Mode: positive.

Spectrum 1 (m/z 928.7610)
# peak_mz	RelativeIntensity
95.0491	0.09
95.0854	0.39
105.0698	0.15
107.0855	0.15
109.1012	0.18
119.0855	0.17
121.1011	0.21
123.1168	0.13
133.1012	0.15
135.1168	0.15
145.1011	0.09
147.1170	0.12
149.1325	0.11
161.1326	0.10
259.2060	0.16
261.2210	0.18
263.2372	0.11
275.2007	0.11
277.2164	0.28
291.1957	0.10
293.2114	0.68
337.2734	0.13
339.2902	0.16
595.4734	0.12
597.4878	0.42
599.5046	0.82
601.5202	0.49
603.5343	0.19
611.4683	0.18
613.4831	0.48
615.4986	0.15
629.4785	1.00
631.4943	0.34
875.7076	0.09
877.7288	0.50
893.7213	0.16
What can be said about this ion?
C57H102NO8+; most likely C57H98O8 as [M+NH4]+. No structure assigned. Class: Glycerolipids. Eluted at 9.7 min. Energy setting: 35.
Peaks:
m/z 95.0491 C6H7O+
m/z 95.0854 C7H11+
m/z 105.0698 C8H9+
m/z 107.0855 C8H11+
m/z 109.1012 C8H13+
m/z 119.0855 C9H11+
m/z 123.1168 C9H15+
m/z 145.1011 C11H13+
m/z 147.1170 C11H15+
m/z 149.1325 C11H17+
m/z 161.1326 C12H17+
m/z 259.2060 C18H27O+
m/z 261.2210 C18H29O+
m/z 263.2372 C18H31O+
m/z 275.2007 C18H27O2+
m/z 277.2164 C18H29O2+
m/z 291.1957 C18H27O3+
m/z 293.2114 C18H29O3+
m/z 337.2734 C21H37O3+
m/z 339.2902 C21H39O3+
m/z 595.4734 C39H63O4+
m/z 597.4878 C39H65O4+
m/z 599.5046 C39H67O4+
m/z 601.5202 C39H69O4+
m/z 603.5343 C39H71O4+
m/z 611.4683 C39H63O5+
m/z 613.4831 C39H65O5+
m/z 615.4986 C39H67O5+
m/z 629.4785 C39H65O6+
m/z 631.4943 C39H67O6+
m/z 893.7213 C57H97O7+ (loss of H2O + NH3)

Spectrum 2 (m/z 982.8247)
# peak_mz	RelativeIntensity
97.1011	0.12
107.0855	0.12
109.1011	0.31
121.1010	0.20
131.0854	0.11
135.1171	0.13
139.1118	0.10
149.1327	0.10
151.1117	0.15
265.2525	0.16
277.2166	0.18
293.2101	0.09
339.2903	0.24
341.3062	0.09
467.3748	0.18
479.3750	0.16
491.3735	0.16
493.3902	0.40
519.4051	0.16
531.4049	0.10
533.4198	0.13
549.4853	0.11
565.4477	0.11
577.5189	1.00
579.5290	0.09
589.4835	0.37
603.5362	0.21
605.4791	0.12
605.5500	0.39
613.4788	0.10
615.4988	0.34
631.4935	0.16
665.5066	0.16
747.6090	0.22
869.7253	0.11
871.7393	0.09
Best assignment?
By mass alone: 151.1117 C10H15O+, 149.1327 C11H17+, 139.1118 C9H15O+, 131.0854 C10H11+, 109.1011 C8H13+, 107.0855 C8H11+, 97.1011 C7H13+. No confident formula. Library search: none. Eluted at 9.7 min. Energy setting: 35.

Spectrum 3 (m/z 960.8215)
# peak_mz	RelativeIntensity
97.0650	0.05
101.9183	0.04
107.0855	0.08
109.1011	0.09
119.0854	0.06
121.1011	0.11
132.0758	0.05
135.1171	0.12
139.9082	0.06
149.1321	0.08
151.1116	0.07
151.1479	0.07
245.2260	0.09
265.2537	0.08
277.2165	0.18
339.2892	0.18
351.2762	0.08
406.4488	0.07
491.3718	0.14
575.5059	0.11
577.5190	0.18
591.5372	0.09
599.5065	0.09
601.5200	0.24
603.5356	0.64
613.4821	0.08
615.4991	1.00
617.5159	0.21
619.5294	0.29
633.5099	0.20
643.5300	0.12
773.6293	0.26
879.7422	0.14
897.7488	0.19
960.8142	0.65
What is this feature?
By mass alone: 151.1479 C11H19+, 151.1116 C10H15O+, 149.1321 C11H17+, 119.0854 C9H11+, 109.1011 C8H13+, 107.0855 C8H11+. No confident formula. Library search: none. Eluted at 9.7 min. Energy setting: 35.

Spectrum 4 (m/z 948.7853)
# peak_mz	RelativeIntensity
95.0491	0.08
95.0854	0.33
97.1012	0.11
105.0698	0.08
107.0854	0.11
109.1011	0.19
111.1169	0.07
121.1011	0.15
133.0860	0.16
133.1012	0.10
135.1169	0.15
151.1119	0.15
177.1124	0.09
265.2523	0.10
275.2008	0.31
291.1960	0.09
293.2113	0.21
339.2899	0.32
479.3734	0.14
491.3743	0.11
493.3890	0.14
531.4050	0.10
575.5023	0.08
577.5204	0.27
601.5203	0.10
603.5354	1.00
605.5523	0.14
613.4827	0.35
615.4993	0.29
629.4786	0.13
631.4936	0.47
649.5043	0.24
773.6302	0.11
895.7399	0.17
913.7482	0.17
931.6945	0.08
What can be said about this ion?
Best ion formula, uncertain: C57H106NO9+. Eluted at 9.7 min. Energy setting: 35.
Peaks:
m/z 95.0491 C6H7O+
m/z 95.0854 C7H11+
m/z 97.1012 C7H13+
m/z 105.0698 C8H9+
m/z 107.0854 C8H11+
m/z 109.1011 C8H13+
m/z 111.1169 C8H15+
m/z 151.1119 C10H15O+
m/z 265.2523 C18H33O+
m/z 275.2008 C18H27O2+
m/z 291.1960 C18H27O3+
m/z 293.2113 C18H29O3+
m/z 339.2899 C21H39O3+
m/z 479.3734 C29H51O5+
m/z 491.3743 C30H51O5+
m/z 493.3890 C30H53O5+
m/z 531.4050 C33H55O5+
m/z 575.5023 C37H67O4+
m/z 577.5204 C37H69O4+
m/z 601.5203 C39H69O4+
m/z 603.5354 C39H71O4+
m/z 605.5523 C39H73O4+
m/z 615.4993 C39H67O5+
m/z 631.4936 C39H67O6+
m/z 649.5043 C39H69O7+
m/z 773.6302 C48H85O7+
m/z 895.7399 C57H99O7+ (loss of 2 H2O + NH3)
m/z 913.7482 C57H101O8+ (loss of H2O + NH3)

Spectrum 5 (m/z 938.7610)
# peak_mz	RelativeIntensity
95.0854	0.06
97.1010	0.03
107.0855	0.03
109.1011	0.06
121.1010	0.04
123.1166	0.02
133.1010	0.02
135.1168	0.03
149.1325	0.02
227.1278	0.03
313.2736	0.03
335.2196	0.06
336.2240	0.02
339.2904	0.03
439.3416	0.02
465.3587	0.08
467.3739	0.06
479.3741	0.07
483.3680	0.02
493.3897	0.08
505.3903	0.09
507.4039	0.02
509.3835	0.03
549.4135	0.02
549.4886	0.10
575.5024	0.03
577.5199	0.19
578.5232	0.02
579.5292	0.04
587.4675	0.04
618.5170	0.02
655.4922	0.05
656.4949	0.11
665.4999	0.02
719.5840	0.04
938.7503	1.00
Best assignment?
By mass alone: 149.1325 C11H17+, 123.1166 C9H15+, 109.1011 C8H13+, 107.0855 C8H11+, 97.1010 C7H13+, 95.0854 C7H11+. No confident formula. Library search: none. Eluted at 9.7 min. Energy setting: 35.

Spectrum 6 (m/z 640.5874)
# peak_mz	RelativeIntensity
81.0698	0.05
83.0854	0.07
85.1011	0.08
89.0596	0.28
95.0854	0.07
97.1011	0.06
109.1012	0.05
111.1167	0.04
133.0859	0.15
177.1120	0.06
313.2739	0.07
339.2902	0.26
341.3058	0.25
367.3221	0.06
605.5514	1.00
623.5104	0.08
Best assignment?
C39H78NO5+; most likely C39H74O5 as [M+NH4]+. No structure assigned. Class: Glycerolipids. The spectrum may be mixed. Eluted at 9.7 min. Energy setting: 35.
Peaks:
m/z 81.0698 C6H9+
m/z 83.0854 C6H11+
m/z 85.1011 C6H13+
m/z 95.0854 C7H11+
m/z 97.1011 C7H13+
m/z 109.1012 C8H13+
m/z 313.2739 C19H37O3+
m/z 339.2902 C21H39O3+
m/z 341.3058 C21H41O3+
m/z 367.3221 C23H43O3+
m/z 605.5514 C39H73O4+ (loss of H2O + NH3)

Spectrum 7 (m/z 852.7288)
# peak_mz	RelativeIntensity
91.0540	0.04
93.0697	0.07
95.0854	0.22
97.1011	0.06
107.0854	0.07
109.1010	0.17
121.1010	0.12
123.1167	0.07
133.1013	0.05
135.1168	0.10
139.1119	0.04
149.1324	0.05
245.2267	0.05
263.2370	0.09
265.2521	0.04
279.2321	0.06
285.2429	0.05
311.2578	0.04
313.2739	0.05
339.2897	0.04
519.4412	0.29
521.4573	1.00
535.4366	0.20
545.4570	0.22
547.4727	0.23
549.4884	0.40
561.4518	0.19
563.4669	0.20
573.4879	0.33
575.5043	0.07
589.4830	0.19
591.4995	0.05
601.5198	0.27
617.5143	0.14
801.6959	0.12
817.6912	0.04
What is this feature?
C51H98NO8+; most likely C51H94O8 as [M+NH4]+. No structure assigned. Eluted at 9.7 min. Energy setting: 35.
Peaks:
m/z 93.0697 C7H9+
m/z 95.0854 C7H11+
m/z 97.1011 C7H13+
m/z 107.0854 C8H11+
m/z 109.1010 C8H13+
m/z 123.1167 C9H15+
m/z 149.1324 C11H17+
m/z 245.2267 C18H29+
m/z 263.2370 C18H31O+
m/z 265.2521 C18H33O+
m/z 279.2321 C18H31O2+
m/z 285.2429 C17H33O3+
m/z 313.2739 C19H37O3+
m/z 519.4412 C33H59O4+
m/z 521.4573 C33H61O4+
m/z 535.4366 C33H59O5+
m/z 547.4727 C35H63O4+
m/z 549.4884 C35H65O4+
m/z 563.4669 C35H63O5+
m/z 575.5043 C37H67O4+
m/z 591.4995 C37H67O5+

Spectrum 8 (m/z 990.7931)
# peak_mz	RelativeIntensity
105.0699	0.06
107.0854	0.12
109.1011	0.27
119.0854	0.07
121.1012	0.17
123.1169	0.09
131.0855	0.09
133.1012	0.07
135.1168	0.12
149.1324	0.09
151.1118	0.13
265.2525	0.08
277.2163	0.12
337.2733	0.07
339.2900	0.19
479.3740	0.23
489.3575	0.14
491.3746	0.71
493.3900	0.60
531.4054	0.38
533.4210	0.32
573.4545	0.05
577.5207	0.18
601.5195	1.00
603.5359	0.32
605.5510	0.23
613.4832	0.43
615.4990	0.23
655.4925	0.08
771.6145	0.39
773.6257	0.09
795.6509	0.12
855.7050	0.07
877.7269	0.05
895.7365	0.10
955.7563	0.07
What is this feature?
By mass alone: 151.1118 C10H15O+, 149.1324 C11H17+, 131.0855 C10H11+, 123.1169 C9H15+, 119.0854 C9H11+, 109.1011 C8H13+, 107.0854 C8H11+, 105.0699 C8H9+. No confident formula. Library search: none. The spectrum may be mixed. Eluted at 9.8 min. Energy setting: 35.

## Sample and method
Species: Homo sapiens
MS platform: Obitrap ID-X Tribrid
Clinical group: deceased body donor
Time: 2-10 days (fresh, pre-placement)
Material: tibial bone
Method: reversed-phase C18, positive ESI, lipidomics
Decomposition stage: Fresh
Title: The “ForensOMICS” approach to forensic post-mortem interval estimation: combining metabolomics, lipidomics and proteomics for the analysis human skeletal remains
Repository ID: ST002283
